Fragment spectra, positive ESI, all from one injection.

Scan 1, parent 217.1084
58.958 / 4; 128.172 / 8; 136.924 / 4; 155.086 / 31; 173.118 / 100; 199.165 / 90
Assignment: Neutral losses: CO2 to 173.118. By mass alone: 173.118 C9H17O3+, 155.086 C12H11+. No confident formula. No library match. Elutes at 1.0 min.

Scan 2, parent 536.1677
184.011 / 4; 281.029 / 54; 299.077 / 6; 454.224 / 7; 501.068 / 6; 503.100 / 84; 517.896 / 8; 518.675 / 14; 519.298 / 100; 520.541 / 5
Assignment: Reads as siloxane background ion. A better scan would help confirm this. Elutes at 1.1 min.

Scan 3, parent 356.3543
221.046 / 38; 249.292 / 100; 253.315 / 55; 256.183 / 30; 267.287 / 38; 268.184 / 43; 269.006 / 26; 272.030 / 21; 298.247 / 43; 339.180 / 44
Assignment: Tentative composition C22H46NO2+. A better scan would help confirm this. Some main peaks are unassigned, so the spectrum may be mixed. Elutes at 1.1 min.

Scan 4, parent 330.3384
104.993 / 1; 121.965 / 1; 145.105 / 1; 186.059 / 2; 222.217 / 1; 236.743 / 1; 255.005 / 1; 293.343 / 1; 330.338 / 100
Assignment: Tentative composition C20H44NO2+. Elutes at 1.1 min.

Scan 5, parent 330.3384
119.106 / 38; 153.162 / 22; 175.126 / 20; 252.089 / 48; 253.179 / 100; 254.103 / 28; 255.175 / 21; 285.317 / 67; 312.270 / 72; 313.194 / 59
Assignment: Tentative composition C20H44NO2+. Some main peaks are unassigned, so the spectrum may be mixed. Elutes at 1.1 min.

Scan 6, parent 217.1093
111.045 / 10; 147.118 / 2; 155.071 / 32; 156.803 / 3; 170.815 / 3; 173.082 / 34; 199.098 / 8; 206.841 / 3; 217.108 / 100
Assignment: Neutral losses: H2O to 199.098. By mass alone: 173.082 C8H13O4+, 155.071 C8H11O3+, 147.118 C11H15+, 111.045 C6H7O2+. No confident formula. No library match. Elutes at 1.2 min.

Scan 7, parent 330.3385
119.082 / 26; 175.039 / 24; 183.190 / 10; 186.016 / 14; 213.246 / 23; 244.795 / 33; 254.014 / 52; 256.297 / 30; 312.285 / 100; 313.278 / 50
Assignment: Ion formula C20H44NO2+; adduct and structure open. A better scan would help confirm this. Some main peaks are unassigned, so the spectrum may be mixed. Elutes at 1.3 min.

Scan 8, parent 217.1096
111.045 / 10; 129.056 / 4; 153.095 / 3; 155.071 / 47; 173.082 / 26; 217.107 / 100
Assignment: By mass alone: 173.082 C8H13O4+, 155.071 C8H11O3+, 111.045 C6H7O2+. No confident formula. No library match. Elutes at 1.4 min.

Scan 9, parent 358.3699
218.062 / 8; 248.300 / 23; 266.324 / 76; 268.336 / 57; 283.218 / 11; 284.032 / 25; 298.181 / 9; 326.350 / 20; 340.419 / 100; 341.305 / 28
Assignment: Tentative composition C22H48NO2+. A better scan would help confirm this. Some main peaks are unassigned, so the spectrum may be mixed. Elutes at 1.4 min.

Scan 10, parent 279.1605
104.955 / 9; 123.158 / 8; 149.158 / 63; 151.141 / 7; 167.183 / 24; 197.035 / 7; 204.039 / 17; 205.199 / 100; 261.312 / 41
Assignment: Tentative composition C16H23O4+. A better scan would help confirm this. Some main peaks are unassigned, so the spectrum may be mixed. Elutes at 1.4 min.

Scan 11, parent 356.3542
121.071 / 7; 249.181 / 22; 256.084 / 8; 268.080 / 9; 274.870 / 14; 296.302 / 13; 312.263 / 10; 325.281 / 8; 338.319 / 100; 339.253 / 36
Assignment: Tentative composition C22H46NO2+. Elutes at 1.5 min.

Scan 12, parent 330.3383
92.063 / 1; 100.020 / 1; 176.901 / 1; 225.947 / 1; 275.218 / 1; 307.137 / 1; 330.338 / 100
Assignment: Tentative composition C20H44NO2+. A better scan would help confirm this. Elutes at 1.5 min.

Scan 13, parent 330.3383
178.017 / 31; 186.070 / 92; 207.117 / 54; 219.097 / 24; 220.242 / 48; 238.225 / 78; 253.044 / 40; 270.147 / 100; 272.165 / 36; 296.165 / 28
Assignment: Tentative composition C20H44NO2+. Some main peaks are unassigned, so the spectrum may be mixed. Elutes at 1.5 min.

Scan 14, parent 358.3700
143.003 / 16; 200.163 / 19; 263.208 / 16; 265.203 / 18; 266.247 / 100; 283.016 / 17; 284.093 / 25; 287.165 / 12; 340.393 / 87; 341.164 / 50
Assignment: Tentative composition C22H48NO2+. A better scan would help confirm this. Some main peaks are unassigned, so the spectrum may be mixed. Elutes at 1.6 min.

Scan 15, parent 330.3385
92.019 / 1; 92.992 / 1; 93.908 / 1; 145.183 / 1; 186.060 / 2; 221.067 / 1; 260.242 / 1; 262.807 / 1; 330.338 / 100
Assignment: Tentative composition C20H44NO2+. A better scan would help confirm this. Elutes at 1.7 min.

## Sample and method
Sample origin: Homo sapiens
Instrument: LTQ Orbitrap Velos
Study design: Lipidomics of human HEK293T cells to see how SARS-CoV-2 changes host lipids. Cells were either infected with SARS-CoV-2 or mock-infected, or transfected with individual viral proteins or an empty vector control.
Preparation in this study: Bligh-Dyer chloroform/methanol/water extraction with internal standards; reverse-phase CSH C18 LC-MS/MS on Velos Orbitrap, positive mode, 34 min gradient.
Material: cells
Strain: HEK293T
Treatment: viral protein NSP12 plasmid
Time: 48 h
Data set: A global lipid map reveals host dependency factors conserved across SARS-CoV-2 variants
